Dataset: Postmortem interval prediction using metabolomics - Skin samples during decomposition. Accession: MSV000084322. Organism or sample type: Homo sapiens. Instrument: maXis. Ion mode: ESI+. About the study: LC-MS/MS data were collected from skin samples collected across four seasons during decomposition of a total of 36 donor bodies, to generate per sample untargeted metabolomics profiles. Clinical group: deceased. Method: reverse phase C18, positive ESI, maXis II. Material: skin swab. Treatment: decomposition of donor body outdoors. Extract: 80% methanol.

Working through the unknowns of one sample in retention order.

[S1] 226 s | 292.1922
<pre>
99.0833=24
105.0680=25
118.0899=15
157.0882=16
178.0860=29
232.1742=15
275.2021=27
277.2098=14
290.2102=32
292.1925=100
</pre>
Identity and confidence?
Best ion formula, uncertain: C17H26NO3+. This scan alone may not settle the call. Some main peaks are unassigned, so the spectrum may be mixed.

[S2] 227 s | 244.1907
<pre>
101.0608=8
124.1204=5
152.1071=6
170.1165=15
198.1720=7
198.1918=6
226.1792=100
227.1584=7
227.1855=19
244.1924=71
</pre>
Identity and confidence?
Best ion formula, uncertain: C13H26NO3+. This scan alone may not settle the call. Estimated probability 0.86.
Peak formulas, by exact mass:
- 244.1924 C13H26NO3+ precursor
- 226.1792 C13H24NO2+
- 170.1165 C9H16NO2+
- 101.0608 C5H9O2+

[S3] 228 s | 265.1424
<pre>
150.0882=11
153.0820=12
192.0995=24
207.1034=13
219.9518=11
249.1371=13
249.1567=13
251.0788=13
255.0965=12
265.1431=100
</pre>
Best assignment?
Best ion formula, uncertain: C15H21O4+.

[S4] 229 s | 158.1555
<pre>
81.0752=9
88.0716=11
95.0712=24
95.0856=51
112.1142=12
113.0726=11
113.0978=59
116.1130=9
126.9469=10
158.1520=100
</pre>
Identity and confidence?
Precursor loses C2H7N to 113.0978, C2H6O to 112.1142. Fragments with one fitting formula: 113.0978 C7H13O+.

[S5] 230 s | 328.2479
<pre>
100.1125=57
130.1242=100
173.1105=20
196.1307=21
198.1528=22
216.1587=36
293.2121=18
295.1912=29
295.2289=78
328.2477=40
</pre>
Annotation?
Best ion formula, uncertain: C18H34NO4+. Estimated probability 0.63.
Peak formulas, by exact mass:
- 328.2477 C18H34NO4+ precursor
- 293.2121 C18H29O3+
- 216.1587 C11H22NO3+
- 130.1242 C7H16NO+
- 100.1125 C6H14N+

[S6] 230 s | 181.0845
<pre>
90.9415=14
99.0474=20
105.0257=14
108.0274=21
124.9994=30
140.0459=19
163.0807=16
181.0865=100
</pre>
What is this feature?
The ion is C10H13O3+. This scan alone may not settle the call.

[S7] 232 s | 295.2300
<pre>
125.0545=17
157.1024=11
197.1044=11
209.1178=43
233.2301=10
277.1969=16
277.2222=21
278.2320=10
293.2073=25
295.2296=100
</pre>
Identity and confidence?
Precursor loses H2O to 277.2222.

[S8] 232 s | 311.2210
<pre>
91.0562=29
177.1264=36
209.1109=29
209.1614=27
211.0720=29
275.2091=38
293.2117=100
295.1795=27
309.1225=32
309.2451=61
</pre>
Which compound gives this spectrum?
Best ion formula, uncertain: C18H31O4+. This scan alone may not settle the call. Some main peaks are unassigned, so the spectrum may be mixed.

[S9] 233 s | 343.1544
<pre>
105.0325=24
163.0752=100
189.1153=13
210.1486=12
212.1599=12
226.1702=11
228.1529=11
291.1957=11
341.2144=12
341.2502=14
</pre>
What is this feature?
Likely Di(propylene glycol) dibenzoate, CC(COCC(C)OC(=O)c1ccccc1)OC(=O)c1ccccc1 or a close isomer (C20H22O5, [M+H]+). Estimated probability 0.75.
Peak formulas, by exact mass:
- 163.0752 C10H11O2+
- 105.0325 C7H5O+
Structure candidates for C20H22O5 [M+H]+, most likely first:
- Di(propylene glycol) dibenzoate, CC(COCC(C)OC(=O)c1ccccc1)OC(=O)c1ccccc1, p=43%
- 2-(2-benzoyloxypropoxy)propyl benzoate, CC(COC(=O)c1ccccc1)OCC(C)OC(=O)c1ccccc1, p=6%
- 3-(3-benzoyloxypropoxy)propyl benzoate, O=C(OCCCOCCCOC(=O)c1ccccc1)c1ccccc1, p=5%
- none of these, p=46%

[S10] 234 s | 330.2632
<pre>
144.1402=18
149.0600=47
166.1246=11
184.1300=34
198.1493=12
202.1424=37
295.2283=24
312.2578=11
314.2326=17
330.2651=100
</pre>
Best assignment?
Best ion formula, uncertain: C18H36NO4+. Estimated probability 0.87.
Peak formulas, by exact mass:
- 330.2651 C18H36NO4+ precursor
- 314.2326 C17H32NO4+
- 295.2283 C18H31O3+
- 202.1424 C10H20NO3+
- 198.1493 C11H20NO2+
- 166.1246 C10H16NO+
- 149.0600 C9H9O2+
- 144.1402 C8H18NO+

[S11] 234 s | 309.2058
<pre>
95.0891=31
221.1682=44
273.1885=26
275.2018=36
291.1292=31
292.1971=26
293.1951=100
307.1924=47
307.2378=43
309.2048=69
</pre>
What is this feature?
Best ion formula, uncertain: C18H29O4+. This scan alone may not settle the call. Some main peaks are unassigned, so the spectrum may be mixed.

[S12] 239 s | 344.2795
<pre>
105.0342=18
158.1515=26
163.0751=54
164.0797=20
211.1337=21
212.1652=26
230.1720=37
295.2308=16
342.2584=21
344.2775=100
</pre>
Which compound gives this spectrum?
Best ion formula, uncertain: C19H38NO4+.

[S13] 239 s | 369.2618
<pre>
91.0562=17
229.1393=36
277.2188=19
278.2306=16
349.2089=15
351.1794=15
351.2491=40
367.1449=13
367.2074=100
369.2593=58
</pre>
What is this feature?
Best ion formula, uncertain: C21H37O5+. This scan alone may not settle the call.

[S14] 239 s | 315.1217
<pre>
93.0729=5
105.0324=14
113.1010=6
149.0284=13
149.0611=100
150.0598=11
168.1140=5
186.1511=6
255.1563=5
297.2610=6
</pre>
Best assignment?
Best ion formula, uncertain: C18H19O5+. Estimated probability 0.59.
Peak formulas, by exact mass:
- 149.0611 C9H9O2+
- 105.0324 C7H5O+
Structure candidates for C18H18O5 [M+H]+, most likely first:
- Diethylene glycol dibenzoate, O=C(OCCOCCOC(=O)c1ccccc1)c1ccccc1, p=41%
- none of these, p=59%

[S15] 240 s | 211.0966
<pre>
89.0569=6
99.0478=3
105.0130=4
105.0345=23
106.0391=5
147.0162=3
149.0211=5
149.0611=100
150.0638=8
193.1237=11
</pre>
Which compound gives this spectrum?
Likely 2-(2-Hydroxyethoxy)ethyl benzoate, O=C(OCCOCCO)c1ccccc1 (C11H14O4, [M+H]+). Class: Benzene and substituted derivatives. This scan alone may not settle the call. Estimated probability 0.76.
Peak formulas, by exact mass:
- 149.0611 C9H9O2+ (*CCOC(=O)c1ccccc1)
- 105.0345 C7H5O+ benzoyl
Structure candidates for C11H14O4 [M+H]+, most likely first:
- 2-(2-Hydroxyethoxy)ethyl benzoate, O=C(OCCOCCO)c1ccccc1, p=76%
- none of these, p=24%

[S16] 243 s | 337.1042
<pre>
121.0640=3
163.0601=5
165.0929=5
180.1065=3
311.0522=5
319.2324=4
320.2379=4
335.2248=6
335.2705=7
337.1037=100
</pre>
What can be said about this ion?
Best ion formula, uncertain: C18H18NaO5+. This ion alone may not settle the call.

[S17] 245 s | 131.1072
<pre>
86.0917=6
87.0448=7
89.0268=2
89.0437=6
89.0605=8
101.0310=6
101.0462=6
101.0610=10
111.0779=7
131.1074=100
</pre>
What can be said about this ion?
Best ion formula, uncertain: C7H15O2+.

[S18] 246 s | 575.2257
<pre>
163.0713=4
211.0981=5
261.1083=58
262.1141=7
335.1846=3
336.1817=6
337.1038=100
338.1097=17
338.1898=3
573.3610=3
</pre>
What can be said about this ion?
Best ion formula, uncertain: C31H36NaO9+. Estimated probability 0.60.
Peak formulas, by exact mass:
- 261.1083 C13H18NaO4+
- 211.0981 C11H15O4+

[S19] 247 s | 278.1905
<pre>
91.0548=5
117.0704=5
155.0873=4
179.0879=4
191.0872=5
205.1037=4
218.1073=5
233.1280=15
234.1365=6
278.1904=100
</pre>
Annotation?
The ion is C20H24N+. This scan alone may not settle the call.

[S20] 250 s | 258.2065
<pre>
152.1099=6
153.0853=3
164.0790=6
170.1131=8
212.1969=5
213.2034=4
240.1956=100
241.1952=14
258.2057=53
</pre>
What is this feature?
Likely formula C14H27NO3 ([M+H]+, ion C14H28NO3+). Estimated probability 0.71.
Peak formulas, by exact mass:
- 258.2057 C14H28NO3+ precursor
- 240.1956 C14H26NO2+

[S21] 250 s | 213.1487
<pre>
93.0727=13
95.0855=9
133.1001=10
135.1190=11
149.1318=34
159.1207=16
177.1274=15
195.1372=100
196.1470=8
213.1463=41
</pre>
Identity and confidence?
Likely formula C12H20O3 ([M+H]+, ion C12H21O3+). Estimated probability 0.81.
Peak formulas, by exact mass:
- 213.1463 C12H21O3+ precursor
- 195.1372 C12H19O2+
- 177.1274 C12H17O+
- 149.1318 C11H17+
- 133.1001 C10H13+
- 95.0855 C7H11+
Structure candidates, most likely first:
- Dodecanedioic acid, O=C(O)CCCCCCCCCCC(=O)O as [M+H-H2O]+, p=17%
- oxacyclotridecane-2,9-dione, O=C1CCCCCCC(=O)OCCCC1 as [M+H]+, p=5%
- none of these, p=78%

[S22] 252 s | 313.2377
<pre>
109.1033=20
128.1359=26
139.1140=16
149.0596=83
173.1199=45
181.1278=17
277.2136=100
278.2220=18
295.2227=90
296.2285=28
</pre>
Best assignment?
Best ion formula, uncertain: C18H33O4+.

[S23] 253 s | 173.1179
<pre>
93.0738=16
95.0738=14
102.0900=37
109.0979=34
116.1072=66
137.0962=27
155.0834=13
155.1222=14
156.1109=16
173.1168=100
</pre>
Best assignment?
The ion is C9H17O3+. This scan alone may not settle the call.

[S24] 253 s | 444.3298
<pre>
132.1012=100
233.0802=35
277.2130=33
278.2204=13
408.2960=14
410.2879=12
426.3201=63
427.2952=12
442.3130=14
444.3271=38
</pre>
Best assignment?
Best ion formula, uncertain: C24H46NO6+. Estimated probability 0.60.
Peak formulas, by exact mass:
- 444.3271 C24H46NO6+ precursor
- 426.3201 C24H44NO5+
- 410.2879 C23H40NO5+
- 132.1012 C6H14NO2+

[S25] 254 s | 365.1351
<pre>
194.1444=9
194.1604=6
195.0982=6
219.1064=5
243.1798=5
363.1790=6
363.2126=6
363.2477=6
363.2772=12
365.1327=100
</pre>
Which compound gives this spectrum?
The ion is C20H22NaO5+. This ion alone may not settle the call.

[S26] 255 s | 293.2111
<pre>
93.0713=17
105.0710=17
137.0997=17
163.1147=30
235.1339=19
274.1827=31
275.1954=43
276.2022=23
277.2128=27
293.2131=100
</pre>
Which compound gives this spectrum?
Best ion formula, uncertain: C18H29O3+. This scan alone may not settle the call.

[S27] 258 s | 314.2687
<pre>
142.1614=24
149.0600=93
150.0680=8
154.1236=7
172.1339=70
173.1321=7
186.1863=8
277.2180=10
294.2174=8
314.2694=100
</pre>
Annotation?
Best ion formula, uncertain: C18H36NO3+.

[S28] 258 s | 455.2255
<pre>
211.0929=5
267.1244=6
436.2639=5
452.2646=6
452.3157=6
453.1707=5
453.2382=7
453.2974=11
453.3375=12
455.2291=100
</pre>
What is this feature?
Best ion formula, uncertain: C21H36NaO9+. This ion alone may not settle the call.

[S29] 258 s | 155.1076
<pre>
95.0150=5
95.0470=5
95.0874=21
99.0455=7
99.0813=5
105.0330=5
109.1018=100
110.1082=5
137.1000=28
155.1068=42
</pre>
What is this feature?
Likely formula C9H14O2 ([M+H]+, ion C9H15O2+). This scan alone may not settle the call. Estimated probability 0.91.
Peak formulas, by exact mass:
- 155.1068 C9H15O2+ precursor
- 109.1018 C8H13+
- 99.0813 C6H11O+
- 99.0455 C5H7O2+
- 95.0874 C7H11+
Structure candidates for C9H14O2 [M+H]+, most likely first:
- 4-methyl-2-propan-2-yl-2,3-dihydropyran-6-one, CC1=CC(=O)OC(C(C)C)C1, p=34%
- 2-nonen-4-olide, CCCCCC1C=CC(=O)O1, p=14%
- 2-butan-2-yl-2,3-dihydropyran-6-one, CCC(C)C1CC=CC(=O)O1, p=3%
- 2-butyl-3-methyl-2H-furan-5-one, CCCCC1OC(=O)C=C1C, p=3%
- 2-(3-methylcyclohexen-1-yl)acetic acid, CC1C=C(CC(=O)O)CCC1, p=3%
- none of these, p=43%

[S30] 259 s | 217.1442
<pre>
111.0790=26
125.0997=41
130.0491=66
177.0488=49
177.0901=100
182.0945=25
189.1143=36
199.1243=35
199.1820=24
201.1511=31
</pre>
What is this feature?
The ion is C11H21O4+. This scan alone may not settle the call. Some main peaks are unassigned, so the spectrum may be mixed.
